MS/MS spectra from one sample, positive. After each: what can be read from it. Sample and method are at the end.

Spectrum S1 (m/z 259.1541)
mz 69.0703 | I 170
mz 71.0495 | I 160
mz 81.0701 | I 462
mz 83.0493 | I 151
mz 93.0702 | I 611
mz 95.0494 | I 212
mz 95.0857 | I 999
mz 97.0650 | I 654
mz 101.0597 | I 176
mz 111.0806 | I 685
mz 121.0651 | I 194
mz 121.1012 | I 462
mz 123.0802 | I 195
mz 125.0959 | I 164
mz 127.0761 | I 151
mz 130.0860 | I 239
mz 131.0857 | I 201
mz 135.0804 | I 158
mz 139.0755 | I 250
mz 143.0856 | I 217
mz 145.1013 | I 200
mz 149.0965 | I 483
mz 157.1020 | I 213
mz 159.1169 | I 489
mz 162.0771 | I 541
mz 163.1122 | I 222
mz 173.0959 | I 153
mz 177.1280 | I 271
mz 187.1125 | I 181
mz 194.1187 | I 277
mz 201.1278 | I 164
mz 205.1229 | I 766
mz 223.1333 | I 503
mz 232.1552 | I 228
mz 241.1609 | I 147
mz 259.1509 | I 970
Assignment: Neutral losses: 2 H2O to 223.1333, 3 H2O to 205.1229. Low-mass fragments fit 121.1012 C9H13+, 111.0806 C7H11O+, 101.0597 C5H9O2+, 97.0650 C6H9O+, 95.0857 C7H11+, 95.0494 C6H7O+, 93.0702 C7H9+, 81.0701 C6H9+. No formula scored well. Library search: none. Observed at 2.5 min.

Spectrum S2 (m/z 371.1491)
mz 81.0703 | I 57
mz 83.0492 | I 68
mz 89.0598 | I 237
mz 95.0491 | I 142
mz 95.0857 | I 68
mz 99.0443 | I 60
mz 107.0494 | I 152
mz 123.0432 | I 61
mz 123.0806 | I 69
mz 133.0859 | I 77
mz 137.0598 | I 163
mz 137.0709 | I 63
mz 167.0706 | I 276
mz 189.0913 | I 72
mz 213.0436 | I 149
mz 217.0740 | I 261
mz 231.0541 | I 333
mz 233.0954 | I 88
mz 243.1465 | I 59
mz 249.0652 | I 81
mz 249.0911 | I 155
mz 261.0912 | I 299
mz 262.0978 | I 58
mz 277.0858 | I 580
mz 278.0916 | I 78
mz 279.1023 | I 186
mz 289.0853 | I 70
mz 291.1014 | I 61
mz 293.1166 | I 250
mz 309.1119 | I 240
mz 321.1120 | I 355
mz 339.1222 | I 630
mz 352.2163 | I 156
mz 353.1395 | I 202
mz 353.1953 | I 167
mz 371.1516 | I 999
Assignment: Neutral losses: H2O to 353.1395, CH4O to 339.1222. Low-mass fragments fit 137.0709 C7H9N2O+, 133.0859 C6H13O3+, 107.0494 C7H7O+, 99.0443 C5H7O2+, 95.0857 C7H11+, 95.0491 C6H7O+, 89.0598 C4H9O2+, 83.0492 C5H7O+. Formula candidates: C14H23N6O4S+ (92% of fragment height). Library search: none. Observed at 2.7 min.

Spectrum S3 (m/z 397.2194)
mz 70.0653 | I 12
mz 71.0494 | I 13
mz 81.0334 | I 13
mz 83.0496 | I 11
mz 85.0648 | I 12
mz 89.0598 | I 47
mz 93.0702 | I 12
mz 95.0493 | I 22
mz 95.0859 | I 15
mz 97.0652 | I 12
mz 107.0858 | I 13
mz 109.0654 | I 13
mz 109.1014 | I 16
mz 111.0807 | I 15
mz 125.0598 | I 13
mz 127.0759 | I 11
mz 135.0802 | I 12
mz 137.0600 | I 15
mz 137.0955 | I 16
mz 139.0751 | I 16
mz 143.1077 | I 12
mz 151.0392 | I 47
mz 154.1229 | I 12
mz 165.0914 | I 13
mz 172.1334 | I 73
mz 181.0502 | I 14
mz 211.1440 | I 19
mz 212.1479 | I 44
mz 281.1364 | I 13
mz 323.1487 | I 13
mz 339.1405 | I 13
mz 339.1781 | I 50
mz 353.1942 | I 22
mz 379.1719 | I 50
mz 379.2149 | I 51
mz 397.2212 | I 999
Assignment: Low-mass fragments fit 172.1334 C9H18NO2+, 165.0914 C10H13O2+, 137.0600 C8H9O2+, 111.0807 C7H11O+, 109.1014 C8H13+, 95.0859 C7H11+, 95.0493 C6H7O+, 89.0598 C4H9O2+. No formula scored well. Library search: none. Observed at 2.8 min.

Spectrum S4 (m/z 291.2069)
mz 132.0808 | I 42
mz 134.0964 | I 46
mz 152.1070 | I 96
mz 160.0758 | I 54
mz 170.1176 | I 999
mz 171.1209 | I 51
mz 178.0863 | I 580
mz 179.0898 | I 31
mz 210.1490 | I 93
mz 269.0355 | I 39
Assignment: Formula candidates: C17H27N2O2+ (85% of fragment height). The first would be C17H26N2O2 as [M+H]+. Under C17H27N2O2+: fragment formulas: 178.0863 C10H12NO2+, 170.1176 C9H16NO2+, 152.1070 C9H14NO+. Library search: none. Observed at 3.3 min.

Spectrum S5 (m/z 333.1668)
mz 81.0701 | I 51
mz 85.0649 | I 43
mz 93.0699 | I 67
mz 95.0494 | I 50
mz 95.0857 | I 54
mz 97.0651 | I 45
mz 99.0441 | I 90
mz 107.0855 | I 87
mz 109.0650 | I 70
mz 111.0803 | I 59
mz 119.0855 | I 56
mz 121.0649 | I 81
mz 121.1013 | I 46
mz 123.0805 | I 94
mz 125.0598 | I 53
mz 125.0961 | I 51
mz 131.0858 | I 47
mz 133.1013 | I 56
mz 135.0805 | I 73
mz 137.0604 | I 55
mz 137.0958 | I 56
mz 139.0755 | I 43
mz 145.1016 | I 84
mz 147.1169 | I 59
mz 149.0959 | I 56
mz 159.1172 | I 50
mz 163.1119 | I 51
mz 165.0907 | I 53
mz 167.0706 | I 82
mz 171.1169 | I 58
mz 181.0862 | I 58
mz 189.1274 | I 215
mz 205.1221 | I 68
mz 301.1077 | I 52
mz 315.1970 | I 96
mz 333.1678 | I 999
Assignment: Assigned ions: 189.1274 C13H17O+, 167.0706 C9H11O3+, 145.1016 C11H13+, 121.0649 C8H9O+, 107.0855 C8H11+, 99.0441 C5H7O2+. Best ion formula, uncertain: C17H26NaO5+. Observed at 3.3 min.

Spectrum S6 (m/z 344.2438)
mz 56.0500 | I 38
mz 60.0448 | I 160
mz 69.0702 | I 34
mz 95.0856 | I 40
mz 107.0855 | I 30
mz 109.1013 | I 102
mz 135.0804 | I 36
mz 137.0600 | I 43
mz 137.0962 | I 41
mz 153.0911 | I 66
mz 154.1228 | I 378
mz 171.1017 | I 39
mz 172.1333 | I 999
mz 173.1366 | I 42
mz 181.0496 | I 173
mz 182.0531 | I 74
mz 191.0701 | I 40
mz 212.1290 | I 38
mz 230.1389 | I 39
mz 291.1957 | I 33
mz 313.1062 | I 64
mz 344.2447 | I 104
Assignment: Formula candidates: C18H34NO5+ (84% of fragment height). The first would be C18H33NO5 as [M+H]+. Under C18H34NO5+: main product ions: 181.0496 C9H9O4+, 172.1333 C9H18NO2+, 154.1228 C9H16NO+. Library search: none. Observed at 3.3 min.

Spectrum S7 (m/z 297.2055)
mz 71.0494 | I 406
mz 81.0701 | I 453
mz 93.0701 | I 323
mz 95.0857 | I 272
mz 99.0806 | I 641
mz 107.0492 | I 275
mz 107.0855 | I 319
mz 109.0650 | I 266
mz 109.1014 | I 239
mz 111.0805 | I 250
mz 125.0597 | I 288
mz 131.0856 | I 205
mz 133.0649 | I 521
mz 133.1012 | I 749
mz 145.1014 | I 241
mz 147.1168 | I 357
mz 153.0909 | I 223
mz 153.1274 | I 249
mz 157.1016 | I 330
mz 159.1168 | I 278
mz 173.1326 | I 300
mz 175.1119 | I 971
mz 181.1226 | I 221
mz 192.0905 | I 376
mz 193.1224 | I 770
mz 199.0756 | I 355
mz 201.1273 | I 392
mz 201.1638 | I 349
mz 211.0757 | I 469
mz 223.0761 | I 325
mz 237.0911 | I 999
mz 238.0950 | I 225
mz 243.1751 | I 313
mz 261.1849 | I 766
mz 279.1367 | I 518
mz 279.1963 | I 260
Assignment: Neutral losses: H2O to 279.1963, 2 H2O to 261.1849, 3 H2O to 243.1751. Fragments: 261.1849 C17H25O2+, 193.1224 C12H17O2+, 133.1012 C10H13+. Ion formula C17H29O4+; adduct and structure open. Observed at 3.4 min.
Structure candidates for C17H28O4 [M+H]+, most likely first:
  Albocycline K3, CC1=CC=CC(C)(O)CCC(=O)OC(C)C(C)CCC1O 0.07
  5,6-Dihydrocineromycin B, CC1=CCCC(C)C(C)OC(=O)C=CC(C)(O)CCC1O 0.05
  other 0.88

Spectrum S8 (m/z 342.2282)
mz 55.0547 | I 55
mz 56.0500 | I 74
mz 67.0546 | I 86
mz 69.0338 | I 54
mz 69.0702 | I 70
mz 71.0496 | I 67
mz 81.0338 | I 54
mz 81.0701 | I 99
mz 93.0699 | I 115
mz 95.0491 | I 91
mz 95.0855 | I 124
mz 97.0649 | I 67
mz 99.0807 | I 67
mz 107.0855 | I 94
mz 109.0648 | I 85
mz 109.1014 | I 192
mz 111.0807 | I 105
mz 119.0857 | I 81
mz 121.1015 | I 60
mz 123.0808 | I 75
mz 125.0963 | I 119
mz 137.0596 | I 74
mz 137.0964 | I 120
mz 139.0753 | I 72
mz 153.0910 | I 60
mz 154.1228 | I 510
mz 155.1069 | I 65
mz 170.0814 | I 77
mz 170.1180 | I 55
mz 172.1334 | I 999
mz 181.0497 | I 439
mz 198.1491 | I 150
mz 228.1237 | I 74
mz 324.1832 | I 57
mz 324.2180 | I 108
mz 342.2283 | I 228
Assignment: Neutral losses: H2O to 324.2180. Fragments: 181.0497 C9H9O4+, 172.1334 C9H18NO2+, 154.1228 C9H16NO+. Best ion formula, uncertain: C18H32NO5+. Observed at 3.6 min.

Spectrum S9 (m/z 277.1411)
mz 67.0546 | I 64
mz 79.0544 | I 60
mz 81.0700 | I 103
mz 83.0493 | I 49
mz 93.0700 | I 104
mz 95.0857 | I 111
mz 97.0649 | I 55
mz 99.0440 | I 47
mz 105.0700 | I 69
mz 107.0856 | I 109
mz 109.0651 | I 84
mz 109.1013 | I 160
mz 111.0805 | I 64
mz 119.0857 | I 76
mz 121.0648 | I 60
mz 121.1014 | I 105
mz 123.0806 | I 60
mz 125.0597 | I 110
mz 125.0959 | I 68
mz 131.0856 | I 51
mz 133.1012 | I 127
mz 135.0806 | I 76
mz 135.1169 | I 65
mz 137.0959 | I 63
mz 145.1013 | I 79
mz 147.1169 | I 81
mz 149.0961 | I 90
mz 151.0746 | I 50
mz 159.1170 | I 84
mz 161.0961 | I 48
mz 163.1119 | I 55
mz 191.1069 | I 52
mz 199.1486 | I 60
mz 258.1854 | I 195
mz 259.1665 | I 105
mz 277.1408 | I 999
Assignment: Ion formula C14H22NaO4+; adduct and structure open. This ion alone may not settle the call. Observed at 3.7 min.

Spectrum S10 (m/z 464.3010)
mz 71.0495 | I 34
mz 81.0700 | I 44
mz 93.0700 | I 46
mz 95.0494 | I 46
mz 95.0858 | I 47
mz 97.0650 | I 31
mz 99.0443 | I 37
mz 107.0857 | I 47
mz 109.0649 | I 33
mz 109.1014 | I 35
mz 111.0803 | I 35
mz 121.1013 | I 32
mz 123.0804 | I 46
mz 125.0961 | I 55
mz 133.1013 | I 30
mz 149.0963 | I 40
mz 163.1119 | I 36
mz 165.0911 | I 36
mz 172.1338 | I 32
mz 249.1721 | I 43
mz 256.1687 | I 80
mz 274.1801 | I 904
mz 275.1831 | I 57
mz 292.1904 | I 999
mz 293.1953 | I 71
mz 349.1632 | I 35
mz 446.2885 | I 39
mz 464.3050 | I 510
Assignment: Formula candidates: C26H42NO6+ (93% of fragment height). Under C26H42NO6+: assigned ions: 292.1904 C17H26NO3+, 274.1801 C17H24NO2+, 256.1687 C17H22NO+. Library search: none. Observed at 3.9 min.

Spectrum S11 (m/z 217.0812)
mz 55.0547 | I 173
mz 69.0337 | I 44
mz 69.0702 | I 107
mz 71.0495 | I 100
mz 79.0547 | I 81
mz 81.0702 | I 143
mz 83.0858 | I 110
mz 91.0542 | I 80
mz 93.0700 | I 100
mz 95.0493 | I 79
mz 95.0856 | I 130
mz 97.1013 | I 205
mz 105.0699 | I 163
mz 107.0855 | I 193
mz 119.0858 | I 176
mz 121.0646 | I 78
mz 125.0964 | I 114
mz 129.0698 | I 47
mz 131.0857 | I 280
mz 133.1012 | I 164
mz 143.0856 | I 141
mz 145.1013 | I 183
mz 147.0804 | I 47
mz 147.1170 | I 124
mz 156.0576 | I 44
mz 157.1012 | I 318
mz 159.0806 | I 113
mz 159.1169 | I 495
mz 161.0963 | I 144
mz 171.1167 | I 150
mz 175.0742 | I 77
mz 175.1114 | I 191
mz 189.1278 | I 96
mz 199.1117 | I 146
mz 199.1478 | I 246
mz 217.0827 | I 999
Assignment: Low-mass fragments fit 157.1012 C12H13+, 143.0856 C11H11+, 131.0857 C10H11+, 105.0699 C8H9+, 91.0542 C7H7+, 79.0547 C6H7+, 71.0495 C4H7O+, 55.0547 C4H7+. No formula scored well. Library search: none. Observed at 4.0 min.

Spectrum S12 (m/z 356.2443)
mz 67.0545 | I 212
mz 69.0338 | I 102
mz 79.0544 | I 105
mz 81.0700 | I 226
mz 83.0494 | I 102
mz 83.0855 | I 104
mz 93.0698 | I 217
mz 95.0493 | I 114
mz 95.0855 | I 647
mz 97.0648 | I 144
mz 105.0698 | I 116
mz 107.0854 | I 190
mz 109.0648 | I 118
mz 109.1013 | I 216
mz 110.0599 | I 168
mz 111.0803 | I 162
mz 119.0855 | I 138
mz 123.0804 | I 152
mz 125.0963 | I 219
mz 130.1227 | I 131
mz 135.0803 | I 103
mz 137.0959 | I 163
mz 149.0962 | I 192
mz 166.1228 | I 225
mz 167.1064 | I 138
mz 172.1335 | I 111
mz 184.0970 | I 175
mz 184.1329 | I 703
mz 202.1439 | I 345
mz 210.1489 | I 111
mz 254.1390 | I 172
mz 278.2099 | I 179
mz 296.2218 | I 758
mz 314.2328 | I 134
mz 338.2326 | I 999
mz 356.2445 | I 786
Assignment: Fragment formulas: 338.2326 C19H32NO4+, 296.2218 C17H30NO3+, 202.1439 C10H20NO3+, 184.1329 C10H18NO2+, 95.0855 C7H11+, 81.0700 C6H9+. Best ion formula, uncertain: C19H34NO5+. Observed at 4.0 min.

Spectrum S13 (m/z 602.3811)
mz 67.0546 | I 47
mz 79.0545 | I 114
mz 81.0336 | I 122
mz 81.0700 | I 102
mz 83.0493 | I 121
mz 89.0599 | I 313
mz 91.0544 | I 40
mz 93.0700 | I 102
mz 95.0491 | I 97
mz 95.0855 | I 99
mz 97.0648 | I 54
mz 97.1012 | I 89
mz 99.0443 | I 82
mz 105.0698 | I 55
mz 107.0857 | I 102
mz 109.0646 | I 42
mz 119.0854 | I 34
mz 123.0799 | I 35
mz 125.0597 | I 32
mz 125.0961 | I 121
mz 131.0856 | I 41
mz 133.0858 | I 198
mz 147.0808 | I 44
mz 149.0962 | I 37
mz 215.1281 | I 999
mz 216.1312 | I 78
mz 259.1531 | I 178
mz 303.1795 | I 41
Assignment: Formula candidates: C31H57NO8P+ (96% of fragment height). The first would be C31H56NO8P as [M+H]+. Under C31H57NO8P+: peaks explained: 259.1531 C13H23O5+, 215.1281 C11H19O4+, 81.0336 C5H5O+. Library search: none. Observed at 4.1 min.

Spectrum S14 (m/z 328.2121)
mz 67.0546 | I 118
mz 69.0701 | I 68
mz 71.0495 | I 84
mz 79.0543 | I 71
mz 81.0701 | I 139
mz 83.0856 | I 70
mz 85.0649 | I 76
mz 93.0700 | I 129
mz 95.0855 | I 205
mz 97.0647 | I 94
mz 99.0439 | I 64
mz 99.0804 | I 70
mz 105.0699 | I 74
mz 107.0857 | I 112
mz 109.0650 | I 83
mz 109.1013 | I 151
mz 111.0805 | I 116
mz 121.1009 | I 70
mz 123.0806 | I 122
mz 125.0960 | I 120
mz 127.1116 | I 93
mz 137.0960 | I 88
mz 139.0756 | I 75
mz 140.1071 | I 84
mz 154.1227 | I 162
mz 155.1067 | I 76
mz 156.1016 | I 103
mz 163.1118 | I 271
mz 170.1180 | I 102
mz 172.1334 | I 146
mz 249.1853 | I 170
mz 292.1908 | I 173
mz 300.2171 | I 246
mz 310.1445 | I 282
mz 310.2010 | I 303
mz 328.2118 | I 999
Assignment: Neutral losses: H2O to 310.2010, CO to 300.2171, 2 H2O to 292.1908. Main product ions: 310.2010 C17H28NO4+, 300.2171 C16H30NO4+, 292.1908 C17H26NO3+, 249.1853 C16H25O2+, 163.1118 C11H15O+, 95.0855 C7H11+. Best ion formula, uncertain: C17H30NO5+. Observed at 4.1 min.

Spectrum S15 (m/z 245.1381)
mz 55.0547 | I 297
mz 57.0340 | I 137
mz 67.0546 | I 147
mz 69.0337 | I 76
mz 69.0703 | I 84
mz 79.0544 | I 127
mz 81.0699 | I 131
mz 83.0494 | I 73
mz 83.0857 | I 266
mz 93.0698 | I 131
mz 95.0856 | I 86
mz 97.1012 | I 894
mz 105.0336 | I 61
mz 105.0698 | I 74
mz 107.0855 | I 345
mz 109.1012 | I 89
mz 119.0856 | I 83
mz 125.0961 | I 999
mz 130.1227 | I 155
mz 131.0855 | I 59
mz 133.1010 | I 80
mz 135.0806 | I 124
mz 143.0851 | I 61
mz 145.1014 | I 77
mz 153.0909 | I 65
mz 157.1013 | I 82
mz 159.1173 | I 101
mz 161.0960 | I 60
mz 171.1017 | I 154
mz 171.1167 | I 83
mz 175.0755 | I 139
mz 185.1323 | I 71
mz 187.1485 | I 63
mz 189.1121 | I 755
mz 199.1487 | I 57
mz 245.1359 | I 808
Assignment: Neutral losses: C6H10O5 to 83.0857. Low-mass fragments fit 171.1017 C9H15O3+, 107.0855 C8H11+, 97.1012 C7H13+, 83.0857 C6H11+, 81.0699 C6H9+, 67.0546 C5H7+, 57.0340 C3H5O+, 55.0547 C4H7+. No formula scored well. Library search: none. Observed at 4.2 min.

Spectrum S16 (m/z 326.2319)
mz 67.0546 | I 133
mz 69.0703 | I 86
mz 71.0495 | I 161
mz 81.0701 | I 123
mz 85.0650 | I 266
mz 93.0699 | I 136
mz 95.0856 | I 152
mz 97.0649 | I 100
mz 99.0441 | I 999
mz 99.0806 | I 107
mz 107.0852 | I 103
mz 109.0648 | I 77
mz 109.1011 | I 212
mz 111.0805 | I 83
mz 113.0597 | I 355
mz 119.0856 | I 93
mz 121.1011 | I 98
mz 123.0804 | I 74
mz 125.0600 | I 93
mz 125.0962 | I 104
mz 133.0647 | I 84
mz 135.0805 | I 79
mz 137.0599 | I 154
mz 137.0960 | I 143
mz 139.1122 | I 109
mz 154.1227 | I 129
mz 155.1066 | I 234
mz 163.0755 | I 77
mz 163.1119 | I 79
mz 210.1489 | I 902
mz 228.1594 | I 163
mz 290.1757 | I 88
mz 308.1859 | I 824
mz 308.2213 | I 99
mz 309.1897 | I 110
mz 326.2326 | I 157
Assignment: Main product ions: 210.1489 C12H20NO2+, 113.0597 C6H9O2+, 99.0441 C5H7O2+. Ion C18H32NO4+, likely [M+H]+ of C18H31NO4; structure open. Observed at 4.2 min.

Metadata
Mass spectrometer: Q Exactive
Sample: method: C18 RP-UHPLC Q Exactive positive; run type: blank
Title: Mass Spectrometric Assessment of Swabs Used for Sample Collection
